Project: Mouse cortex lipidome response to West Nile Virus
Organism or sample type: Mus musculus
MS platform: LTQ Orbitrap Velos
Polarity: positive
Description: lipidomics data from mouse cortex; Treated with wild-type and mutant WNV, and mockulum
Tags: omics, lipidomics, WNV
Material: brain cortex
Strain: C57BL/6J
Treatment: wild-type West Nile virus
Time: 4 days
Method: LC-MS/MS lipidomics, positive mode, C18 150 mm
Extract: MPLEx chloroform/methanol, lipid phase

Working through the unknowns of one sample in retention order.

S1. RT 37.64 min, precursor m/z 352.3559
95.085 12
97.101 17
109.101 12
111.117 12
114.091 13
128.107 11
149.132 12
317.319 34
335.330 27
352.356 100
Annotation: A weak lead: FA 23:1 amide, C23H45NO, [M+H]+.
Peak formulas, by exact mass: m/z 352.356 precursor; m/z 335.330 C23H43O+; m/z 317.319 C23H41+; m/z 149.132 C11H17+; m/z 128.107 C7H14NO+; m/z 114.091 C6H12NO+; m/z 111.117 C8H15+; m/z 109.101 C8H13+; m/z 97.101 C7H13+; m/z 95.085 C7H11+

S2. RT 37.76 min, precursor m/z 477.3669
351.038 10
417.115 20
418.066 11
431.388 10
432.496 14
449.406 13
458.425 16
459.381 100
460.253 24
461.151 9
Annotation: Best ion formula, uncertain: C28H49N2O4+. A better scan would help confirm this.

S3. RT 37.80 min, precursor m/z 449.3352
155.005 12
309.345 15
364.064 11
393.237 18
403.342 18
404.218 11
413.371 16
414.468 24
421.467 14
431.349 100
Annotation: Best ion formula, uncertain: C26H45N2O4+. A better scan would help confirm this. Much of the strong signal is not assigned to this ion.

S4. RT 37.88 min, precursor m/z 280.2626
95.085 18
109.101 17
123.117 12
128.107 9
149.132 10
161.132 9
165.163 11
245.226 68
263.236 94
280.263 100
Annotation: Likely the lipid FA 18:2 amide (C18H33NO, [M+H]+).
Peak formulas, by exact mass: m/z 280.263 precursor; m/z 263.236 C18H31O+; m/z 245.226 C18H29+; m/z 165.163 C12H21+; m/z 149.132 C11H17+; m/z 128.107 C7H14NO+; m/z 123.117 C9H15+; m/z 109.101 C8H13+; m/z 95.085 C7H11+

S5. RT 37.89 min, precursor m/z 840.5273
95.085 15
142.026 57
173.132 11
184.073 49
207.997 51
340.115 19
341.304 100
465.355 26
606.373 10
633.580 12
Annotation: Low-mass fragments fit 173.132 C13H17+, 95.085 C7H11+.

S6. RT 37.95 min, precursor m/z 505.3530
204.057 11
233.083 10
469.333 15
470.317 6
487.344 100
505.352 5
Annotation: Ranked ion formulas (unconfirmed): C30H50ClN2O2+, score 0.21. Mass differences fit H2O to 487.344, 2 H2O to 469.333.

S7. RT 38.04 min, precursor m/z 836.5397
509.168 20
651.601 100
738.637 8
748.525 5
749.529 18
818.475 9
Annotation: Best ion formula, uncertain: C46H79NO10P+.

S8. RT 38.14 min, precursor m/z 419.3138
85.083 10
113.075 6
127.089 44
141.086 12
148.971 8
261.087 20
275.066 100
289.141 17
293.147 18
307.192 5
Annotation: Best ion formula, uncertain: C26H43O4+. A better scan would help confirm this. Much of the strong signal is not assigned to this ion.

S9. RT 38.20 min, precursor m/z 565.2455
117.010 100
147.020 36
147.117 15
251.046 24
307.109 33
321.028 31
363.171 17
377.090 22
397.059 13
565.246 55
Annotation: Ranked ion formulas (unconfirmed): C29H43O7P2+, score 0.17. Low-mass fragments fit 147.117 C11H15+.

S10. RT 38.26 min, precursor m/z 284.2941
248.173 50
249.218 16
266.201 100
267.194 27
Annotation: Best ion formula, uncertain: C18H38NO+. Much of the strong signal is not assigned to this ion.

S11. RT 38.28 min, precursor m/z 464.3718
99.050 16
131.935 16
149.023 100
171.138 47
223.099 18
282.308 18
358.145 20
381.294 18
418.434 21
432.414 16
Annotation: C28H50NO4+; most likely C28H46O4 as [M+NH4]+. No structure assigned.

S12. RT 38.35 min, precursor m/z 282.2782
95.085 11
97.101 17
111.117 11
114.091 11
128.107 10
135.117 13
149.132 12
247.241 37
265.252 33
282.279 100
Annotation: A weak lead: FA 18:1 amide, C18H35NO, [M+H]+.
Peak formulas, by exact mass: m/z 282.279 precursor; m/z 265.252 C18H33O+; m/z 247.241 C18H31+; m/z 149.132 C11H17+; m/z 135.117 C10H15+; m/z 128.107 C7H14NO+; m/z 114.091 C6H12NO+; m/z 111.117 C8H15+; m/z 97.101 C7H13+; m/z 95.085 C7H11+

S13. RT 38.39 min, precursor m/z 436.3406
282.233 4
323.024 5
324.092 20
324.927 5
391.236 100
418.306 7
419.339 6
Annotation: Best ion formula, uncertain: C26H46NO4+. A better scan would help confirm this. Much of the strong signal is not assigned to this ion.

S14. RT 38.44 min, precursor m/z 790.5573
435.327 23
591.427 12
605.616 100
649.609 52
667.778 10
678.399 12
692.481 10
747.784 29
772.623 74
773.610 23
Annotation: Best ion formula, uncertain: C42H81NO10P+. A better scan would help confirm this.

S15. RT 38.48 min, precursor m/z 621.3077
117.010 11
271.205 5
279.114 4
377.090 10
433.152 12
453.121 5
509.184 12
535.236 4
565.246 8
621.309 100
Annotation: Tentatively CC(C)(C)c1ccc(OP2OCC3(CO2)COP(=O)(Oc2ccc(C(C)(C)C)cc2C(C)(C)C)OC3)c(C(C)(C)C)c1 (C33H50O7P2, [M+H]+).
Chance of each structure for C33H50O7P2 [M+H]+: CC(C)(C)c1ccc(OP2OCC3(CO2)COP(=O)(Oc2ccc(C(C)(C)C)cc2C(C)(C)C)OC3)c(C(C)(C)C)c1: 0.55; none of these: 0.45
Peak formulas, by exact mass: m/z 621.309 precursor; m/z 565.246 C29H43O7P2+; m/z 535.236 C28H41O6P2+; m/z 509.184 C25H35O7P2+; m/z 453.121 C21H27O7P2+; m/z 433.152 C19H31O7P2+; m/z 377.090 C15H23O7P2+; m/z 279.114 C15H20O3P+; m/z 271.205 C19H27O+

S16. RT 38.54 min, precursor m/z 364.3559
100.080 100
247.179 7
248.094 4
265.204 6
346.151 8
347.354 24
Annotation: Best ion formula, uncertain: C24H46NO+. A better scan would help confirm this. Much of the strong signal is not assigned to this ion.

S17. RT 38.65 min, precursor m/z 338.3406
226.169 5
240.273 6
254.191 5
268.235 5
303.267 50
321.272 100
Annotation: The ion is C22H44NO+. A better scan would help confirm this. Much of the strong signal is not assigned to this ion.

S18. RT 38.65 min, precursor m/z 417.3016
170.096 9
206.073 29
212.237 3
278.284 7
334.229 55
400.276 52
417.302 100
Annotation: Ranked ion formulas (unconfirmed): C26H42ClN2+, score 0.40. Mass differences fit NH3 to 400.276. Low-mass fragments fit 170.096 C12H12N+.

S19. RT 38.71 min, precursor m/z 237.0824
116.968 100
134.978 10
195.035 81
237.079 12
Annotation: Reads as calcium adduct ion (CaC8H21O3S+).

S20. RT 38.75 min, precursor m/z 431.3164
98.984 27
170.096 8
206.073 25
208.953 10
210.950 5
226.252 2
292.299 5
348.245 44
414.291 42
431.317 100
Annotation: Mass differences fit NH3 to 414.291. Low-mass fragments fit 170.096 C12H12N+.

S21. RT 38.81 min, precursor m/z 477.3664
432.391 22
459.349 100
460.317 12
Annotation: Best ion formula, uncertain: C28H49N2O4+. A better scan would help confirm this.

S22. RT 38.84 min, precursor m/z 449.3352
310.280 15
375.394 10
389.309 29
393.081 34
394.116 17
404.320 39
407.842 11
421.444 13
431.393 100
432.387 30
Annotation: Best ion formula, uncertain: C26H45N2O4+. A better scan would help confirm this. Much of the strong signal is not assigned to this ion.

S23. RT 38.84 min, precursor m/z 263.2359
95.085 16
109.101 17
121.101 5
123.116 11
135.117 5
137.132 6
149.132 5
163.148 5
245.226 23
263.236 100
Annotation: The ion is C18H31O+.
Peak formulas, by exact mass: m/z 263.236 precursor; m/z 245.226 C18H29+; m/z 163.148 C12H19+; m/z 149.132 C11H17+; m/z 137.132 C10H17+; m/z 135.117 C10H15+; m/z 123.116 C9H15+; m/z 121.101 C9H13+; m/z 109.101 C8H13+; m/z 95.085 C7H11+

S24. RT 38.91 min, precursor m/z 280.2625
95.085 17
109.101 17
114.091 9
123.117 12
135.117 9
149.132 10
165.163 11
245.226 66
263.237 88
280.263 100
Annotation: A weak lead: FA 18:2 amide, C18H33NO, [M+H]+.
Peak formulas, by exact mass: m/z 280.263 precursor; m/z 263.237 C18H31O+; m/z 245.226 C18H29+; m/z 165.163 C12H21+; m/z 149.132 C11H17+; m/z 135.117 C10H15+; m/z 123.117 C9H15+; m/z 114.091 C6H12NO+; m/z 109.101 C8H13+; m/z 95.085 C7H11+

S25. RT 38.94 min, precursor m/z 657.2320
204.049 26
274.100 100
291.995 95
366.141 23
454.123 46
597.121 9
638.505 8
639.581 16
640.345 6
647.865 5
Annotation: C25H41N2O18+; most likely C25H42N2O19 as [M+H-H2O]+. No structure assigned. A better scan would help confirm this.
Chance of each structure for C25H42N2O19 [M+H-H2O]+: Adgggg, CC(=O)NC1C(O)CC(OC2C(O)C(CO)OC(OC3C(O)C(CO)OC(O)C3NC(C)=O)C2O)(C(=O)O)OC1C(O)C(O)CO: 0.26; CC(=O)NC1C(O)CC(OC2C(O)C(CO)OC(OC3C(O)C(O)OC(CO)C3O)C2NC(C)=O)(C(=O)O)OC1C(O)C(O)CO: 0.06; CC(=O)NC1C(O)CC(OC2C(O)C(CO)OC(OC3C(CO)OC(O)C(O)C3O)C2NC(C)=O)(C(=O)O)OC1C(O)C(O)CO: 0.05; 3-Sialyl-N-acetyllactosamine, CC(=O)NC1OC(CO)C(OC2OC(CO)C(O)C(OC3(C(=O)O)CC(O)C(NC(C)=O)C(C(O)C(O)CO)O3)C2O)C(O)C1O: 0.04; beta-Galp-(1->3)-[beta-Neup5Ac-(2->6)]-GalpNAc, CC(=O)NC1C(O)CC(OCC2OC(O)C(NC(C)=O)C(OC3OC(CO)C(O)C(O)C3O)C2O)(C(=O)O)OC1C(O)C(O)CO: 0.04; none of these: 0.55
Peak formulas, by exact mass: m/z 366.141 C17H22N2O7+•

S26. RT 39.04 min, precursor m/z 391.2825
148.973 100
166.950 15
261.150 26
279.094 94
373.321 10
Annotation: Best ion formula, uncertain: C24H39O4+. A better scan would help confirm this. Much of the strong signal is not assigned to this ion.

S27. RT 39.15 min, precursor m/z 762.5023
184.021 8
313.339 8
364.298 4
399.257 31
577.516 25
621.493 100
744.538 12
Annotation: The ion is C43H73NO8P+.

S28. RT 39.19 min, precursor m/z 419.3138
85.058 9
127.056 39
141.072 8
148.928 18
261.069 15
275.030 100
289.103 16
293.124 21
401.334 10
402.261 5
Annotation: The ion is C26H43O4+. A better scan would help confirm this. Much of the strong signal is not assigned to this ion.

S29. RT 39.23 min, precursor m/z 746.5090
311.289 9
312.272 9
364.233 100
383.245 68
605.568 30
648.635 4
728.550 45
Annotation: Best ion formula, uncertain: C43H73NO7P+. A better scan would help confirm this.

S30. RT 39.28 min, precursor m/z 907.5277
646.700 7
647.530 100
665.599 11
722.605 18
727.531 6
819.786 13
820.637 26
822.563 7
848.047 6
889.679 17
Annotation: A weak lead: PI 40:8, C49H79O13P, [M+H]+. A better scan would help confirm this.
